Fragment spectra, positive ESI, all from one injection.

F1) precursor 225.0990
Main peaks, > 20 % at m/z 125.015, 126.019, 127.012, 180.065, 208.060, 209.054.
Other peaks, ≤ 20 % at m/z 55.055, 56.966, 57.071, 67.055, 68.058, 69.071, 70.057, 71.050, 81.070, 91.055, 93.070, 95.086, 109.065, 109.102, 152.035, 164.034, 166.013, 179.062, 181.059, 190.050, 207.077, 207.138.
Low-mass fragments fit 126.019 C5H4NO3+, 95.086 C7H11+, 91.055 C7H7+, 81.070 C6H9+, 69.071 C5H9+, 67.055 C5H7+, 57.071 C4H9+, 55.055 C4H7+. RT = 3.0 min

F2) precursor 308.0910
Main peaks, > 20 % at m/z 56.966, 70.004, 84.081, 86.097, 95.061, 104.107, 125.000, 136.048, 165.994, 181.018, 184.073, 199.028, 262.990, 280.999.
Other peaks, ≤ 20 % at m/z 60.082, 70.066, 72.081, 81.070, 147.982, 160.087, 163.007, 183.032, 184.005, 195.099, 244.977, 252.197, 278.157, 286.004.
Low-mass fragments fit 104.107 C5H14NO+, 95.061 C5H7N2+, 86.097 C5H12N+, 84.081 C5H10N+, 81.070 C6H9+, 72.081 C4H10N+, 70.066 C4H8N+, 60.082 C3H10N+. RT = 3.0 min

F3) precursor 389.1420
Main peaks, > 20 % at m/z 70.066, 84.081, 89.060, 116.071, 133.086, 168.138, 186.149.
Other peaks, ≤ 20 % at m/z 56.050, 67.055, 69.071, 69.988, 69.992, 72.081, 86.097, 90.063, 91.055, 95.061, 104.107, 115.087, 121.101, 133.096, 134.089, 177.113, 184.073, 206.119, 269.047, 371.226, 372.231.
Low-mass fragments fit 116.071 C5H10NO2+, 115.087 C5H11N2O+, 104.107 C5H14NO+, 95.061 C5H7N2+, 91.055 C7H7+, 89.060 C4H9O2+, 86.097 C5H12N+, 84.081 C5H10N+, 72.081 C4H10N+, 70.066 C4H8N+, 67.055 C5H7+, 56.050 C3H6N+. RT = 3.0 min

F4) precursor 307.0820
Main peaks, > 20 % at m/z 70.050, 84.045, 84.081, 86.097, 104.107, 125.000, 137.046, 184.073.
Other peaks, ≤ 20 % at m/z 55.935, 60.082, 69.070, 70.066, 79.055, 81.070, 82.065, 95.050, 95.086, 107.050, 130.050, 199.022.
Low-mass fragments fit 104.107 C5H14NO+, 95.086 C7H11+, 86.097 C5H12N+, 84.081 C5H10N+, 84.045 C4H6NO+, 82.065 C5H8N+, 81.070 C6H9+, 79.055 C6H7+, 70.066 C4H8N+, 69.070 C5H9+, 60.082 C3H10N+. RT = 3.0 min

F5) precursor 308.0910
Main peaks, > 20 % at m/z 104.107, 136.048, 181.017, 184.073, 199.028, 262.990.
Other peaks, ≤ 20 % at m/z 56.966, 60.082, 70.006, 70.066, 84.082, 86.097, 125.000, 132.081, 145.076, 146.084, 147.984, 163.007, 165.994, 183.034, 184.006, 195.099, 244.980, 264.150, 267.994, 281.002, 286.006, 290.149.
Low-mass fragments fit 104.107 C5H14NO+, 86.097 C5H12N+, 70.066 C4H8N+. RT = 3.0 min

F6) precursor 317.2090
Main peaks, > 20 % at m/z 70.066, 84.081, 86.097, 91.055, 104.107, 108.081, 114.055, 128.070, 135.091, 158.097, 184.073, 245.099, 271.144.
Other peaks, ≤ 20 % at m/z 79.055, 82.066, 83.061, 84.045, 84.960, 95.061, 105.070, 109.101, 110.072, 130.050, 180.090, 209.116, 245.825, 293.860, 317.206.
Low-mass fragments fit 114.055 C5H8NO2+, 105.070 C8H9+, 104.107 C5H14NO+, 95.061 C5H7N2+, 91.055 C7H7+, 86.097 C5H12N+, 84.081 C5H10N+, 84.045 C4H6NO+, 83.061 C4H7N2+, 82.066 C5H8N+, 79.055 C6H7+, 70.066 C4H8N+. RT = 3.0 min

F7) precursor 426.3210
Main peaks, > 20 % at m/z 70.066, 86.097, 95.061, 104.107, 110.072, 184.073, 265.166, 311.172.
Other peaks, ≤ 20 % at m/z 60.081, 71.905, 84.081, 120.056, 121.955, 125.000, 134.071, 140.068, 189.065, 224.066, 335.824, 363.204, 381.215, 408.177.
Low-mass fragments fit 104.107 C5H14NO+, 95.061 C5H7N2+, 86.097 C5H12N+, 84.081 C5H10N+, 70.066 C4H8N+, 60.081 C3H10N+. RT = 3.0 min

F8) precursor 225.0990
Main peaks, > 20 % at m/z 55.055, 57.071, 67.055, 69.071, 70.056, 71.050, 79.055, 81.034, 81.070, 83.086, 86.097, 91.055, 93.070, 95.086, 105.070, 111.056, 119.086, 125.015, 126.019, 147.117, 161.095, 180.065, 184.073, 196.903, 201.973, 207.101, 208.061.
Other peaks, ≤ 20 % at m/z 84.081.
Precursor loses C2H8NO4P to 84.081. Low-mass fragments fit 126.019 C5H4NO3+, 119.086 C9H11+, 111.056 C5H7N2O+, 105.070 C8H9+, 95.086 C7H11+, 93.070 C7H9+, 91.055 C7H7+, 86.097 C5H12N+, 84.081 C5H10N+, 83.086 C6H11+, 81.070 C6H9+, 79.055 C6H7+, 69.071 C5H9+, 67.055 C5H7+, 57.071 C4H9+, 55.055 C4H7+. RT = 3.0 min

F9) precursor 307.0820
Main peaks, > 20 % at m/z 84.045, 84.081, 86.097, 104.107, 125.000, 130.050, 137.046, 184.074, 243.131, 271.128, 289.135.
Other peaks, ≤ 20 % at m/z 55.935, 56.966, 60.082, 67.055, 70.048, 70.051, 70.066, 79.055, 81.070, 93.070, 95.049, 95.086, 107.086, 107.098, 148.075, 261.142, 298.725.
Low-mass fragments fit 130.050 C5H8NO3+, 107.086 C8H11+, 104.107 C5H14NO+, 95.086 C7H11+, 93.070 C7H9+, 86.097 C5H12N+, 84.081 C5H10N+, 84.045 C4H6NO+, 81.070 C6H9+, 79.055 C6H7+, 70.066 C4H8N+, 67.055 C5H7+, 60.082 C3H10N+. RT = 3.0 min

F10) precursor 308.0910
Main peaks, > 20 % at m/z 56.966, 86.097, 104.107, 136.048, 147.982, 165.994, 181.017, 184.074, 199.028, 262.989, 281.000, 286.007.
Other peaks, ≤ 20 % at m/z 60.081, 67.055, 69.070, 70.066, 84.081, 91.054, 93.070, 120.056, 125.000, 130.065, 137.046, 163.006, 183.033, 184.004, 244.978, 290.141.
Reads as metal adduct ion. Confidence 0.62. RT = 3.0 min

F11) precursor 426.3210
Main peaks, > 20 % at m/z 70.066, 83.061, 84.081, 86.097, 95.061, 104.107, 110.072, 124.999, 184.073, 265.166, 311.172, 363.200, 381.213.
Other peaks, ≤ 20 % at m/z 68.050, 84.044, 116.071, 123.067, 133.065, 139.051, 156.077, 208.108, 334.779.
Low-mass fragments fit 116.071 C5H10NO2+, 104.107 C5H14NO+, 95.061 C5H7N2+, 86.097 C5H12N+, 84.081 C5H10N+, 84.044 C4H6NO+, 83.061 C4H7N2+, 70.066 C4H8N+, 68.050 C4H6N+. RT = 3.0 min

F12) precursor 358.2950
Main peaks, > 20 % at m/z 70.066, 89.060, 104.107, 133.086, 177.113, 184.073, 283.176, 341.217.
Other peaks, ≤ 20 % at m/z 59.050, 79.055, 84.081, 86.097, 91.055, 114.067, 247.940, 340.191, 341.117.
Tentative composition C20H40NO4+. Confidence 0.83. RT = 3.1 min.
Assigned peaks: m/z 59.050 C3H7O+; m/z 70.066 C4H8N+; m/z 79.055 C6H7+; m/z 84.081 C5H10N+; m/z 86.097 C5H12N+; m/z 91.055 C7H7+; m/z 104.107 C5H14NO+

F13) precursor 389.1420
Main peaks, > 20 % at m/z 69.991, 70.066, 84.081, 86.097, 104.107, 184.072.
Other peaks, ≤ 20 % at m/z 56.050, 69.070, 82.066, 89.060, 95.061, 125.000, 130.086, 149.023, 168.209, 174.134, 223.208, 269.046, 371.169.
Low-mass fragments fit 174.134 C6H16N5O+, 104.107 C5H14NO+, 95.061 C5H7N2+, 89.060 C4H9O2+, 86.097 C5H12N+, 84.081 C5H10N+, 82.066 C5H8N+, 70.066 C4H8N+, 69.070 C5H9+, 56.050 C3H6N+. RT = 3.1 min

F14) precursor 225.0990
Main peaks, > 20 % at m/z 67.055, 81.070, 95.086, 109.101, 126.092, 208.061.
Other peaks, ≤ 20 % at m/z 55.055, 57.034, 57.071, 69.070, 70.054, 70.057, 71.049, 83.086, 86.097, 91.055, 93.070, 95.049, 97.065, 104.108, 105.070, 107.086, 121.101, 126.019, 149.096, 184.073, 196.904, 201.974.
Ranked ion formulas (unconfirmed): C9H13N4O3+, score 0.40. Low-mass fragments fit 126.019 C5H4NO3+, 121.101 C9H13+, 107.086 C8H11+, 105.070 C8H9+, 104.108 C5H14NO+, 95.086 C7H11+, 93.070 C7H9+, 91.055 C7H7+, 86.097 C5H12N+, 83.086 C6H11+, 81.070 C6H9+, 69.070 C5H9+, 67.055 C5H7+, 57.071 C4H9+, 57.034 C3H5O+, 55.055 C4H7+. RT = 3.1 min

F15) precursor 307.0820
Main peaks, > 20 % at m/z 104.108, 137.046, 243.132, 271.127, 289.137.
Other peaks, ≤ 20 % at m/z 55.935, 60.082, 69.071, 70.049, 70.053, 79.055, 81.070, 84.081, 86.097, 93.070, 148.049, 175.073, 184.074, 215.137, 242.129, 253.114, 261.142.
Low-mass fragments fit 104.108 C5H14NO+, 86.097 C5H12N+, 84.081 C5H10N+, 79.055 C6H7+. RT = 3.1 min

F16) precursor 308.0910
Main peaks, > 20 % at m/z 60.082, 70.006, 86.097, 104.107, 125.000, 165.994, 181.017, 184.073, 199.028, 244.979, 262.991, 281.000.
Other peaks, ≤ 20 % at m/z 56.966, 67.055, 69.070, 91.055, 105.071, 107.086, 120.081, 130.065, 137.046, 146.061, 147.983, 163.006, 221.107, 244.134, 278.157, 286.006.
Low-mass fragments fit 120.081 C8H10N+, 107.086 C8H11+, 105.071 C8H9+, 104.107 C5H14NO+, 91.055 C7H7+, 86.097 C5H12N+, 69.070 C5H9+, 67.055 C5H7+, 60.082 C3H10N+. RT = 3.1 min

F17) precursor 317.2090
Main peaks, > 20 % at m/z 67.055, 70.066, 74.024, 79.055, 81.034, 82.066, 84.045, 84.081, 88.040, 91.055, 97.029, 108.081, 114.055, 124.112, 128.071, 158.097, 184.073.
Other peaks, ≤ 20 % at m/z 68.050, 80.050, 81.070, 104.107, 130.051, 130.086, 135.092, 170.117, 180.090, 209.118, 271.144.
Tentative composition C15H29N2O5+. Confidence 0.64. RT = 3.1 min.
Assigned peaks: m/z 67.055 C5H7+; m/z 68.050 C4H6N+; m/z 70.066 C4H8N+; m/z 74.024 C2H4NO2+; m/z 79.055 C6H7+; m/z 80.050 C5H6N+; m/z 81.034 C5H5O+; m/z 81.070 C6H9+; m/z 82.066 C5H8N+; m/z 84.045 C4H6NO+; m/z 84.081 C5H10N+; m/z 88.040 C3H6NO2+; m/z 91.055 C7H7+; m/z 97.029 C5H5O2+; m/z 104.107 C5H14NO+; m/z 108.081 C7H10N+; m/z 114.055 C5H8NO2+; m/z 124.112 C8H14N+; m/z 128.071 C6H10NO2+; m/z 130.051 C5H8NO3+; m/z 130.086 C6H12NO2+; m/z 135.092 C8H11N2+; m/z 158.097 C11H12N+; m/z 170.117 C9H16NO2+; m/z 209.118 C12H17O3+

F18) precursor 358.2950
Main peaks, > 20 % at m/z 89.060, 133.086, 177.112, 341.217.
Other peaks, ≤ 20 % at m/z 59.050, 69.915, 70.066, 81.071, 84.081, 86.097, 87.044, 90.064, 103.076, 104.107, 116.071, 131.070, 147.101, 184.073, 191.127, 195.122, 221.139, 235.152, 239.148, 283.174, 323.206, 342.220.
Tentative composition C20H40NO4+. Confidence 0.81. RT = 3.1 min.
Assigned peaks: m/z 59.050 C3H7O+; m/z 84.081 C5H10N+; m/z 87.044 C4H7O2+; m/z 104.107 C5H14NO+; m/z 147.101 C7H15O3+; m/z 191.127 C9H19O4+

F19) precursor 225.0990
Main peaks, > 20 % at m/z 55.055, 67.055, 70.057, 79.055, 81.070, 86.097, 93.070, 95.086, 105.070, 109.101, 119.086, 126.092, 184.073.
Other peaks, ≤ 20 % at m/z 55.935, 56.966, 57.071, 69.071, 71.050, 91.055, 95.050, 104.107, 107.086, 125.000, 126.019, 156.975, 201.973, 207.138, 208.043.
Ranked ion formulas (unconfirmed): C9H13N4O3+, score 0.12. Low-mass fragments fit 126.019 C5H4NO3+, 119.086 C9H11+, 109.101 C8H13+, 107.086 C8H11+, 105.070 C8H9+, 104.107 C5H14NO+, 95.086 C7H11+, 93.070 C7H9+, 91.055 C7H7+, 86.097 C5H12N+, 81.070 C6H9+, 79.055 C6H7+, 69.071 C5H9+, 67.055 C5H7+, 57.071 C4H9+, 55.055 C4H7+. RT = 3.1 min

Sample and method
Organism: Papio
Acquired on: Q Exactive
Preparation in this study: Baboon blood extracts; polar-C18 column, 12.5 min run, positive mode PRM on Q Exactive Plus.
Material: blood
Method: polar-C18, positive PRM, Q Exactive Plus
Project: Massive UTEP BB Pos PRM 04192019
